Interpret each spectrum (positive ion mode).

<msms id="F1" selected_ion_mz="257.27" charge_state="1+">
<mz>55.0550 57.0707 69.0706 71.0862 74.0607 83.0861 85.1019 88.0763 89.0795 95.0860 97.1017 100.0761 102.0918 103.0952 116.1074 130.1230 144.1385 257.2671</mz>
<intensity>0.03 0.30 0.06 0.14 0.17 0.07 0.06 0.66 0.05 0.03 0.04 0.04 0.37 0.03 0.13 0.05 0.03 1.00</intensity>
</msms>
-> Not annotated. Elutes at 7.1 min.

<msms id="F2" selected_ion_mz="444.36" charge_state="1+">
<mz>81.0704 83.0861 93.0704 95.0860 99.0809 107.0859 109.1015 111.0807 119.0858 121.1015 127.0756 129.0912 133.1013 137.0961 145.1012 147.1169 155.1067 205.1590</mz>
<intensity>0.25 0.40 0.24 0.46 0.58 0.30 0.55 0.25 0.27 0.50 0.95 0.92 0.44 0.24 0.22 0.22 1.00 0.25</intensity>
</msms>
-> Fragments with one fitting formula: 155.1067 C9H15O2+, 147.1169 C11H15+, 145.1012 C11H13+, 137.0961 C9H13O+, 129.0912 C7H13O2+, 127.0756 C7H11O2+, 119.0858 C9H11+, 111.0807 C7H11O+, 109.1015 C8H13+, 107.0859 C8H11+, 99.0809 C6H11O+, 95.0860 C7H11+, 93.0704 C7H9+, 83.0861 C6H11+, 81.0704 C6H9+. Elutes at 7.1 min.

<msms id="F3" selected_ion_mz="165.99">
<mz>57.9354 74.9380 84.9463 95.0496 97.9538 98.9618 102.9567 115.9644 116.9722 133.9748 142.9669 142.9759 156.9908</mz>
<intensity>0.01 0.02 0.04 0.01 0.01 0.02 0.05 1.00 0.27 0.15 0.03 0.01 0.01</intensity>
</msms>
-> Likely inorganic or metal-containing ion. Elutes at 7.2 min.

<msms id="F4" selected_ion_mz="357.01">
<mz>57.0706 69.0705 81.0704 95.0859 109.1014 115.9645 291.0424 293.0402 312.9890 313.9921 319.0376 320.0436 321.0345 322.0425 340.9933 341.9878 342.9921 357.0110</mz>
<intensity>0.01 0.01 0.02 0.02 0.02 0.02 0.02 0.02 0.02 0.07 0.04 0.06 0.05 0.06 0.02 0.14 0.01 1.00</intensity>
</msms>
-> Tentative composition C16H13Cl2O5+. What was isolated is the M+2 isotope of that ion. Elutes at 7.1 min.

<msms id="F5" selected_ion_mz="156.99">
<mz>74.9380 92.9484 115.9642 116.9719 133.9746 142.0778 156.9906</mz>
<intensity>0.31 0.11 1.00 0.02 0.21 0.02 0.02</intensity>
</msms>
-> Likely inorganic or metal-containing ion. Elutes at 7.2 min.

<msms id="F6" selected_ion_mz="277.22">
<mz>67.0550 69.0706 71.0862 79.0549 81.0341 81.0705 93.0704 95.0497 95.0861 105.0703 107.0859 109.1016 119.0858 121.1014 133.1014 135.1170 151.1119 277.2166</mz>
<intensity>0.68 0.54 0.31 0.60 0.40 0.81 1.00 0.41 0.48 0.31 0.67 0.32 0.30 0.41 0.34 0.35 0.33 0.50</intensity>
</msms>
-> Fragments with one fitting formula: 71.0862 C5H11+. Elutes at 7.1 min.

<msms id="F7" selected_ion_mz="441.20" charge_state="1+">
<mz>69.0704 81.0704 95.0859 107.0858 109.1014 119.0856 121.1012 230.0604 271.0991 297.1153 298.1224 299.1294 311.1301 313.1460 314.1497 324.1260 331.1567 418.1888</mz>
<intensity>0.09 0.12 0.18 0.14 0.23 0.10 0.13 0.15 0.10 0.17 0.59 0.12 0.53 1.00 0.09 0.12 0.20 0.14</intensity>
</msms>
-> Fragments with one fitting formula: 119.0856 C9H11+, 109.1014 C8H13+, 107.0858 C8H11+, 95.0859 C7H11+, 81.0704 C6H9+, 69.0704 C5H9+. Elutes at 7.2 min.

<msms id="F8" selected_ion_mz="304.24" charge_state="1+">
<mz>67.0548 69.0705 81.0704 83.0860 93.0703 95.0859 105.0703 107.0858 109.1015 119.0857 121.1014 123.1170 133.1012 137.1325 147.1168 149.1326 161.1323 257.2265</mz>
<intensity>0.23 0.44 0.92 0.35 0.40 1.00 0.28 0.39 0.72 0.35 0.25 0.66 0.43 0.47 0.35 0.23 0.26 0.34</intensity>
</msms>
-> Fragments with one fitting formula: 161.1323 C12H17+, 149.1326 C11H17+, 147.1168 C11H15+, 137.1325 C10H17+, 123.1170 C9H15+, 119.0857 C9H11+, 109.1015 C8H13+, 107.0858 C8H11+, 105.0703 C8H9+, 95.0859 C7H11+, 93.0703 C7H9+, 83.0860 C6H11+, 81.0704 C6H9+, 69.0705 C5H9+, 67.0548 C5H7+. Elutes at 7.2 min.

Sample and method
Organism or sample type: Euphorbiaceae
Acquired on: Q-Exactive Plus
Preparation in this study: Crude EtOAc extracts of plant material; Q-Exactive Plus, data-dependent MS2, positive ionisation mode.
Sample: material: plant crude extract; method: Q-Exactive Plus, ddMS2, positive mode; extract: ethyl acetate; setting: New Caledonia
Data set: New Caledonian Euphorbiaceae part1
Keywords: euphorbiaceae, new-caledonia
